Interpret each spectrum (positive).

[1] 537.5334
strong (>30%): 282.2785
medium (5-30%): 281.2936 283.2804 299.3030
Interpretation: Ion formula probably C34H69N2O2+. A better scan would help confirm this. RT 639 s.

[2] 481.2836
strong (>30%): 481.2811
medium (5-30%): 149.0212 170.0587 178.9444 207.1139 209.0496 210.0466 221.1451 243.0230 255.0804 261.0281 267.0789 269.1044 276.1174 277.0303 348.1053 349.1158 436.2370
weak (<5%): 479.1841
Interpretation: Ion formula probably C28H43NaO3P+. This ion alone may not settle the call. RT 641 s.

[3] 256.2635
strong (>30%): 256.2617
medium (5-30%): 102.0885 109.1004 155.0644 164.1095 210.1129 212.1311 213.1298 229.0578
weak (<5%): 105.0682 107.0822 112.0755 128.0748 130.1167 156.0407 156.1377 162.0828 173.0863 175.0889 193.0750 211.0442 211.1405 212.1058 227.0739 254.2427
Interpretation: Composition C16H34NO+; not identified further. A better scan would help confirm this. RT 607 s.

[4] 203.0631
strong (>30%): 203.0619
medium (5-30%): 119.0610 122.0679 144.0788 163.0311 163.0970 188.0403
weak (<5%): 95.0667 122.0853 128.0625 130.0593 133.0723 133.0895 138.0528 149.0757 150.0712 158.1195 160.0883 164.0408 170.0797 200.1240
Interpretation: Ion formula probably C11H11N2S+. A better scan would help confirm this. RT 606 s.

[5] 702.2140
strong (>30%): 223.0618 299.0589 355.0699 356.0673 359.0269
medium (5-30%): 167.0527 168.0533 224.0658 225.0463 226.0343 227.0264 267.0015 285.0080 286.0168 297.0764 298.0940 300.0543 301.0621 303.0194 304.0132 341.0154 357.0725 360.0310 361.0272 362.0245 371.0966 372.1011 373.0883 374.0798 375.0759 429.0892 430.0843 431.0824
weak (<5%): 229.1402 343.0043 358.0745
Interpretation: Likely siloxane background ion. RT 635 s.

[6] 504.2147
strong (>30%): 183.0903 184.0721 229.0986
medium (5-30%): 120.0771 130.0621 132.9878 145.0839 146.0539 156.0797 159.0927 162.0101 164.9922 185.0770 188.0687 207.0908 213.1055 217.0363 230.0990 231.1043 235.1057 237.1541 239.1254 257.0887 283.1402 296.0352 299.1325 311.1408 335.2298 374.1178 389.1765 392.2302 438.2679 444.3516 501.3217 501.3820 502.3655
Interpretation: By mass alone: 156.0797 C11H10N+. Tentative formulas, best first: C25H34N3O6S+ (score 0.11, explains 86%). RT 620 s.

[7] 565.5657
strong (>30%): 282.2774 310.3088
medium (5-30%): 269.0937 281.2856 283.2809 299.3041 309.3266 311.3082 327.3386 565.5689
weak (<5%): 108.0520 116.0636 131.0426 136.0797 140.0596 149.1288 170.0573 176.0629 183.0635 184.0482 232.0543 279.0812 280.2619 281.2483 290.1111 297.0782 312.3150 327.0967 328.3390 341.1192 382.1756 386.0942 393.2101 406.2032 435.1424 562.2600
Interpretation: [M+H]+ of C36H72N2O2; probably N-[2-(hexadecanoylamino)ethyl]octadecanamide, CCCCCCCCCCCCCCCCCC(=O)NCCNC(=O)CCCCCCCCCCCCCCC or a near isomer. A better scan would help confirm this. RT 614 s.
Possible structures for C36H72N2O2 [M+H]+ (probability): N-[2-(hexadecanoylamino)ethyl]octadecanamide, CCCCCCCCCCCCCCCCCC(=O)NCCNC(=O)CCCCCCCCCCCCCCC, p=0.74; not listed, p=0.26
Peak formulas, by exact mass: m/z 282.2774 C18H36NO+; m/z 299.3041 C18H39N2O+; m/z 310.3088 C20H40NO+; m/z 565.5689 precursor

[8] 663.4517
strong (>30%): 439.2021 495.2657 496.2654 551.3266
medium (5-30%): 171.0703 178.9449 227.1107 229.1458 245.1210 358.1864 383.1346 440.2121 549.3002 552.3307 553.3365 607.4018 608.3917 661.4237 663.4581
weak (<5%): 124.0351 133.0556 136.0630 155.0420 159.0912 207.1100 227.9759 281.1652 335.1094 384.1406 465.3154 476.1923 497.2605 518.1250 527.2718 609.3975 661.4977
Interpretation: [M+H]+ of C42H63O4P, probably Tris(2,4-di-tert-butylphenyl)phosphate, CC(C)(C)c1ccc(OP(=O)(Oc2ccc(C(C)(C)C)cc2C(C)(C)C)Oc2ccc(C(C)(C)C)cc2C(C)(C)C)c(C(C)(C)C)c1. RT 602 s.

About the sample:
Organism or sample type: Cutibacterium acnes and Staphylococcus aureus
MS platform: maXis
Medium: BHI liquid medium
Setting: anaerobic culture
Treatment: coculture
Material: culture supernatant XAD16 extract
Strain: KPA171202 and JE2
Method: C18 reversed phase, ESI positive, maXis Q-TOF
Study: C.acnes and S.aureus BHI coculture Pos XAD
